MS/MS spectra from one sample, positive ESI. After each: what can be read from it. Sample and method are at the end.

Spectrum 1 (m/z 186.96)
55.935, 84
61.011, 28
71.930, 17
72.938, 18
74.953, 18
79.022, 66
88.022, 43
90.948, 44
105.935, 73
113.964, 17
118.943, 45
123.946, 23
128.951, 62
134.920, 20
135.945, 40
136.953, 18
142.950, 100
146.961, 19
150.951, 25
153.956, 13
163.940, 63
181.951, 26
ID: Reads as inorganic or metal-containing ion. Retention time: 0.9 min.

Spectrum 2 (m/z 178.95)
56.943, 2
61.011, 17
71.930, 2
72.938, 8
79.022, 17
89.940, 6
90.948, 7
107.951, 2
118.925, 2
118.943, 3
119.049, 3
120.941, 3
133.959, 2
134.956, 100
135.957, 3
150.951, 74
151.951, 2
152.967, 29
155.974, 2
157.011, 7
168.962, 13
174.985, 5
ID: Reads as inorganic or metal-containing ion. Retention time: 1.0 min.

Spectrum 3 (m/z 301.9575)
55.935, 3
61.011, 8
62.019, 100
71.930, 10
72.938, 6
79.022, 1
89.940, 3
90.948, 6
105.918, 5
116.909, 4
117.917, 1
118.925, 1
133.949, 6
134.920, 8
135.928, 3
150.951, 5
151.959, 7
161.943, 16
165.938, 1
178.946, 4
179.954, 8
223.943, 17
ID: Reads as inorganic or metal-containing ion. Retention time: 0.9 min.

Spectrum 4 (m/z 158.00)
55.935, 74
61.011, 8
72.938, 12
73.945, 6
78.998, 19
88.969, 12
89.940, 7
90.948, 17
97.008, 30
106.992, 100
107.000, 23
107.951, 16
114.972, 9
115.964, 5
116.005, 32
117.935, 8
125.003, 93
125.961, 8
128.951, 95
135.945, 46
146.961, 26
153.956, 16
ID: Reads as inorganic or metal-containing ion. Retention time: 0.9 min.

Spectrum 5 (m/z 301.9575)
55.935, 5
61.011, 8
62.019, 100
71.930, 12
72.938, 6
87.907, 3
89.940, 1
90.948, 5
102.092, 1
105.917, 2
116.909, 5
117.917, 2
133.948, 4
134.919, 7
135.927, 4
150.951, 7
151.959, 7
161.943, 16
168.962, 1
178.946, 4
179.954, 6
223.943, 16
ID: Reads as inorganic or metal-containing ion. Retention time: 1.0 min.

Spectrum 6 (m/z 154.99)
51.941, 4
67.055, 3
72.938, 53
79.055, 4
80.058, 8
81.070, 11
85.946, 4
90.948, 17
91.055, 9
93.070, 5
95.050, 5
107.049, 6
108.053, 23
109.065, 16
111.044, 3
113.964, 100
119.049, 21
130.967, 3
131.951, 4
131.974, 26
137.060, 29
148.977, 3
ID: Reads as inorganic or metal-containing ion. Retention time: 1.0 min.

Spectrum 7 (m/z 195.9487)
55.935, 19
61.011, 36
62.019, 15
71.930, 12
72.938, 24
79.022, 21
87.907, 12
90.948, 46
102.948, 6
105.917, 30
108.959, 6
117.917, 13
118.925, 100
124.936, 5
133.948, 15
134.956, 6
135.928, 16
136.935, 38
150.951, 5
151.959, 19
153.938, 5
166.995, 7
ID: Reads as inorganic or metal-containing ion. Retention time: 0.9 min.

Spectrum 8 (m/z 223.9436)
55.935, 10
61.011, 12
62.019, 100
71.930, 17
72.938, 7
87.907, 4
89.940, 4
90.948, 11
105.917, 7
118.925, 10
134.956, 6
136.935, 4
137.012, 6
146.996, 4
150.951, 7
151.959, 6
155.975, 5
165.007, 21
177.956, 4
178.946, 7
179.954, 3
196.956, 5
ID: Reads as inorganic or metal-containing ion. Retention time: 0.9 min.

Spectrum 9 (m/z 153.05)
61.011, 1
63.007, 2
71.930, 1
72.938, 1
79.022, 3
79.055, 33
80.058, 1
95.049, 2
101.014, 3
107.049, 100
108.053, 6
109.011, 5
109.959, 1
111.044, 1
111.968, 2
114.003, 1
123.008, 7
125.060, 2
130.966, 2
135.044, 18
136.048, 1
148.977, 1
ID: Fragments with one fitting formula: 79.055 C6H7+. Retention time: 1.0 min.

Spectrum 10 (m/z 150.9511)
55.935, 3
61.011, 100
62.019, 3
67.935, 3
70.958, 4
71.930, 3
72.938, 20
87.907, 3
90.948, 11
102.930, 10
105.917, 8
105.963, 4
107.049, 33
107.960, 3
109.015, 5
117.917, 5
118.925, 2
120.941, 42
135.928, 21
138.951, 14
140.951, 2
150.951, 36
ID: Reads as inorganic or metal-containing ion. Retention time: 0.9 min.

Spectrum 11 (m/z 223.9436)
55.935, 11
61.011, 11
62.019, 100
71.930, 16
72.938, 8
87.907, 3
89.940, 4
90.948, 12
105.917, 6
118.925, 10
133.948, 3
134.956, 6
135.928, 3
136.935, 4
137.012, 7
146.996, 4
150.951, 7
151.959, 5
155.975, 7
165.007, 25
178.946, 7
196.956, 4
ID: Reads as inorganic or metal-containing ion. Retention time: 1.0 min.

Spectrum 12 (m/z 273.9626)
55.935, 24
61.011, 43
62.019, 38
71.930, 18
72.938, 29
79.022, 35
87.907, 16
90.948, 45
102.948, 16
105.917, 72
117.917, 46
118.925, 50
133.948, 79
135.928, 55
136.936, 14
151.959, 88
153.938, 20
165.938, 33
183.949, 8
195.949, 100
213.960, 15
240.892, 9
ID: Reads as inorganic or metal-containing ion. Retention time: 0.9 min.

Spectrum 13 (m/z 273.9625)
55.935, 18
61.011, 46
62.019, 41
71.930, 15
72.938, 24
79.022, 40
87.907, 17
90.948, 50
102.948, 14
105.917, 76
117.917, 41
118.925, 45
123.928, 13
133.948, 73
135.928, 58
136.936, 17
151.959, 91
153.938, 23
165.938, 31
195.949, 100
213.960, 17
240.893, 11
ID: Reads as inorganic or metal-containing ion. Retention time: 1.0 min.

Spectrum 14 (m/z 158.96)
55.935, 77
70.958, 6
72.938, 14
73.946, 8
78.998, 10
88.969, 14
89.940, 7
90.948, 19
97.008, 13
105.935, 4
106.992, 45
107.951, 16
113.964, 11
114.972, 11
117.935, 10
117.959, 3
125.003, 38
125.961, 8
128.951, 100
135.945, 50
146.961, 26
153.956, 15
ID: Reads as inorganic or metal-containing ion. Retention time: 1.0 min.

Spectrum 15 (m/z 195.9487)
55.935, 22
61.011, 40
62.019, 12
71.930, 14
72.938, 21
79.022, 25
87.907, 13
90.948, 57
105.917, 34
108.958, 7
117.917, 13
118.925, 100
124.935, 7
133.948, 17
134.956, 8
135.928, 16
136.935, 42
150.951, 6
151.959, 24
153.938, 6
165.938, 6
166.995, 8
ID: Reads as inorganic or metal-containing ion. Retention time: 1.0 min.

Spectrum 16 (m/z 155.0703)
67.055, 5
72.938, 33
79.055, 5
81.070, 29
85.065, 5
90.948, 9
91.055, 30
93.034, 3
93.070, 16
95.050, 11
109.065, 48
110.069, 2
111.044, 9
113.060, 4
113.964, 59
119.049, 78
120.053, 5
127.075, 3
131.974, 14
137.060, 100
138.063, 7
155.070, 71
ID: Fragments with one fitting formula: 109.065 C7H9O+, 91.055 C7H7+, 81.070 C6H9+. Possible markers: 91.055 (benzyl or tropylium). Retention time: 0.9 min.

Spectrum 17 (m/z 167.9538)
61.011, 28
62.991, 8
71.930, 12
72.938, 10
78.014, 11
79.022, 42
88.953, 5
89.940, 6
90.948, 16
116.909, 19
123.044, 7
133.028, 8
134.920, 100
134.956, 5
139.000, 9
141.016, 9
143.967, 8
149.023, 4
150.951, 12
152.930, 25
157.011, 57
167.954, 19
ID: Probably not a sample metabolite as such: iron adduct ion, FeC2H8O3S+. Retention time: 0.9 min.

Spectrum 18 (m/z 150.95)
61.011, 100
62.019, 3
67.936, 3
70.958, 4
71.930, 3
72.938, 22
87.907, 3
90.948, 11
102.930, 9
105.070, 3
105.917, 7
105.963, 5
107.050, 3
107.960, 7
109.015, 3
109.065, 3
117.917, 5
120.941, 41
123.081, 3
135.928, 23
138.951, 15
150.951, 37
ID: Reads as inorganic or metal-containing ion. Retention time: 1.0 min.

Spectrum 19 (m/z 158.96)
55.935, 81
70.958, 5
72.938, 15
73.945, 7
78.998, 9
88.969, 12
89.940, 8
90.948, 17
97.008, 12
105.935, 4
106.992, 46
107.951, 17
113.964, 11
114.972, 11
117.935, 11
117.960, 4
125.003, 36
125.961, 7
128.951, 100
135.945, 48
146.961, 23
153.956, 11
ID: Reads as inorganic or metal-containing ion. Retention time: 0.9 min.

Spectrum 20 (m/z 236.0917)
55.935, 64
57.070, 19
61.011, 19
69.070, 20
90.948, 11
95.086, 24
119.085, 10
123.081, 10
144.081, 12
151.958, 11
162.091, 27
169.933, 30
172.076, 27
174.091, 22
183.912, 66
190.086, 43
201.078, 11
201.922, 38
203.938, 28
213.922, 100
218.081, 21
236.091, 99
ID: Fragments with one fitting formula: 95.086 C7H11+, 69.070 C5H9+, 57.070 C4H9+. Retention time: 0.9 min.

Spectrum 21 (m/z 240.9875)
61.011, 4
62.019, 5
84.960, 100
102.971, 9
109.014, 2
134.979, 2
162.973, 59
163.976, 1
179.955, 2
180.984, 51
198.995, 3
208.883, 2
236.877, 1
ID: Reads as inorganic or metal-containing ion. This scan alone may not settle the call. Retention time: 0.9 min.

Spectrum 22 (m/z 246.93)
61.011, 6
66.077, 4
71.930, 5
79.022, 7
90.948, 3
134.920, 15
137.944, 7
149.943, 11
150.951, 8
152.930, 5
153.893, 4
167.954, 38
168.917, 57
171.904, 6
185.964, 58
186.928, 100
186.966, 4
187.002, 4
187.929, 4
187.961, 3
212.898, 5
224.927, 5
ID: Reads as inorganic or metal-containing ion. Retention time: 0.9 min.

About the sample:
Organism: Euphorbiaceae
Instrument: Q-Exactive Plus
Preparation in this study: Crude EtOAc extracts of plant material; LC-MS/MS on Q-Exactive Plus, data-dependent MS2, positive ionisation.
Setting: New Caledonia
Material: plant crude extract
Method: Q-Exactive Plus, ddMS2, positive mode
Extract: ethyl acetate
Title: New Caledonian Euphorbiaceae part2
MassIVE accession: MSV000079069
